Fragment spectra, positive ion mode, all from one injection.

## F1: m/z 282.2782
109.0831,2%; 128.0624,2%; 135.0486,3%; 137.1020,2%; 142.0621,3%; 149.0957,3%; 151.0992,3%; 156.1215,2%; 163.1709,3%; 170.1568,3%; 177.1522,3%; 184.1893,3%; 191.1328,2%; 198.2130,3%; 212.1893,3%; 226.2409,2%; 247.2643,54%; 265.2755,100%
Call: Likely formula C18H35NO ([M+H]+, ion C18H36NO+). Likely class: Fatty Acyls. This scan alone may not settle the call. Confidence 0.90. Eluted at 66.4 min.

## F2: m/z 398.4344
310.3530,100%; 311.3317,72% = C21H43O+ (loss of C5H13N); 312.3472,5%; 328.3565,58% = C21H46NO+ (loss of C5H10); 380.3098,2%
Call: Best ion formula, uncertain: C26H56NO+. Confidence 0.79. Eluted at 66.4 min.

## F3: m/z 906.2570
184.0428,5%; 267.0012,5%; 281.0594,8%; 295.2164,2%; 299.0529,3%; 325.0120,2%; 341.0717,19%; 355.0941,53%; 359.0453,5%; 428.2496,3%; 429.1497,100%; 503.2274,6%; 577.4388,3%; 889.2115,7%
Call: Reads as siloxane background ion. This scan alone may not settle the call. Confidence 0.93. Eluted at 66.5 min.

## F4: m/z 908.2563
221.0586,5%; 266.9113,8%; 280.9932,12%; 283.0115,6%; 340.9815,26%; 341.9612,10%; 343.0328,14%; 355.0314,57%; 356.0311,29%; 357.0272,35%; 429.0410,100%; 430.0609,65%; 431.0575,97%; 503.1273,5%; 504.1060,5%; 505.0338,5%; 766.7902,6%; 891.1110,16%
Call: Reads as siloxane background ion. This scan alone may not settle the call. Confidence 0.93. Eluted at 66.5 min.

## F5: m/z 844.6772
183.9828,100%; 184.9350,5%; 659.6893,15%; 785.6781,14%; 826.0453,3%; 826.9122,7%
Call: Best ion formula, uncertain: C48H95NO8P+. This scan alone may not settle the call. Some main peaks are unassigned, so the spectrum may be mixed. Eluted at 66.5 min.

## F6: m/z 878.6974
183.9996,100% = C3H7NO6P+; 437.4388,3%; 451.4998,2%; 465.4584,2%; 479.5728,3%; 592.5557,4%; 604.6372,11% = C41H82NO+; 737.7726,5%; 817.9623,4%; 818.7210,22%; 819.7099,14%; 835.7102,4%; 860.9034,3%; 861.8495,2%
Call: Tentatively the lipid PC 44:3 (C52H98NO8P, [M+H-H2O]+). Confidence 0.51. Eluted at 66.5 min.

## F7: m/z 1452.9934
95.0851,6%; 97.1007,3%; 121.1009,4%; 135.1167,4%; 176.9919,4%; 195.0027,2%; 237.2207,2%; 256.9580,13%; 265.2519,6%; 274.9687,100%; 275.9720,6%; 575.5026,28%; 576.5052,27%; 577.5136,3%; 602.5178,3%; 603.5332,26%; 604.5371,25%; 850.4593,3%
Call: Tentatively the lipid CL 70:4 (C79H146O17P2, [M+Na]+). What was isolated is the M+1 isotope of that ion. Confidence 0.53. Eluted at 66.5 min.

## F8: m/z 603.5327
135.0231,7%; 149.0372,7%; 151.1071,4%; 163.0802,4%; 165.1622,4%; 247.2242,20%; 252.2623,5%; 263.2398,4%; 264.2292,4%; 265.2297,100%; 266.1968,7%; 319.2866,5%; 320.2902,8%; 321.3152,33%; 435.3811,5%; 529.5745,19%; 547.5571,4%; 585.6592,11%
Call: Best ion formula, uncertain: C39H71O4+. Eluted at 66.6 min.

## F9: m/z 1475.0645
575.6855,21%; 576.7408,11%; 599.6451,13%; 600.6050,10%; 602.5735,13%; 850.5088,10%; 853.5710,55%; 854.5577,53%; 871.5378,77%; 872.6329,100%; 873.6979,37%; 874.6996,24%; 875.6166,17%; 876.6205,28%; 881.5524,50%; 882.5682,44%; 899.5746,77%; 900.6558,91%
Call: Best ion formula, uncertain: C81H154NO17P2+. Some main peaks are unassigned, so the spectrum may be mixed. Eluted at 66.6 min.

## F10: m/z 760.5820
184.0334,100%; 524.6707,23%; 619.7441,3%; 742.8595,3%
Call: The ion is C42H83NO8P+. This scan alone may not settle the call. Eluted at 66.7 min.

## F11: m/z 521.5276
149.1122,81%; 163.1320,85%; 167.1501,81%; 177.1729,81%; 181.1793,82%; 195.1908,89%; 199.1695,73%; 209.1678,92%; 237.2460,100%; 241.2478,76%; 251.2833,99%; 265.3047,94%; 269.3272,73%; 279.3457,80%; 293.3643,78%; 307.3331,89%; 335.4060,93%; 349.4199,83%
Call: Reads as inorganic or metal-containing ion. This scan alone may not settle the call. Confidence 0.78. Eluted at 66.7 min.

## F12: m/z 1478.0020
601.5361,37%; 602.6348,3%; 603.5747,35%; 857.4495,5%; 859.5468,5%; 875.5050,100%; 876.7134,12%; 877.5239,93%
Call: Best ion formula, uncertain: C81H148NaO17P2+. This scan alone may not settle the call. Some main peaks are unassigned, so the spectrum may be mixed. Eluted at 66.7 min.

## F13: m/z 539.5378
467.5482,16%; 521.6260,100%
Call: Reads as inorganic or metal-containing ion. Confidence 0.65. Eluted at 66.8 min.

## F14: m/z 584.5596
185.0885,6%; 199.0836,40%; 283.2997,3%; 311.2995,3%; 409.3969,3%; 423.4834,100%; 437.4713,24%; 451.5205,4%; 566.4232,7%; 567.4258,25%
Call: Best ion formula, uncertain: C36H74NO4+. Eluted at 66.8 min.

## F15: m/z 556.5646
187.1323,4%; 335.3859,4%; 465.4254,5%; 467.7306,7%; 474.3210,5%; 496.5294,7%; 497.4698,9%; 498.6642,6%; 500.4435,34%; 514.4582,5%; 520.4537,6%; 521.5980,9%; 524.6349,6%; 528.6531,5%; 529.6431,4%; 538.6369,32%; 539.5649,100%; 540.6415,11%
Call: Best ion formula, uncertain: C35H74NO3+. Confidence 0.74. Eluted at 66.8 min.

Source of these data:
Species: Homo sapiens
MS platform: LTQ Orbitrap Velos
Method: lipidomics, positive mode
Material: Calu-3 2B4 cells
Time: 18 hours
Treatment: mock infection
Project: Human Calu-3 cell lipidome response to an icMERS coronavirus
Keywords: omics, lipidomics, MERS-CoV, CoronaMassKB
